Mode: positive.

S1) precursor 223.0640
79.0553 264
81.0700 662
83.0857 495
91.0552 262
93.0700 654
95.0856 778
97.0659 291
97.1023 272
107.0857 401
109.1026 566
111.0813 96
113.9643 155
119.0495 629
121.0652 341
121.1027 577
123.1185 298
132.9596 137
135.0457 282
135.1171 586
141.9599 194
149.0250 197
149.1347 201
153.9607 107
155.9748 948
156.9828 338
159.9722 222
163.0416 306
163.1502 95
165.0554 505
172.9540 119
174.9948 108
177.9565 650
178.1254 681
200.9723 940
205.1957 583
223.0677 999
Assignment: By mass alone: 121.0652 C8H9O+, 111.0813 C7H11O+, 107.0857 C8H11+, 95.0856 C7H11+, 93.0700 C7H9+, 83.0857 C6H11+, 81.0700 C6H9+. It comes off at 1.7 min.

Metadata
The study covers: Homo sapiens, Propionibacterium acnes
Acquired on: Q Exactive
Preparation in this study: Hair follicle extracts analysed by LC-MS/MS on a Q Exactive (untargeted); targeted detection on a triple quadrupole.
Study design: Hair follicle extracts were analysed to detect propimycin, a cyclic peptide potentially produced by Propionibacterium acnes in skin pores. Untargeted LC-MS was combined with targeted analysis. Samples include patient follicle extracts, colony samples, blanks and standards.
Material: hair follicle extract
Project: hair follicles propimycin detection
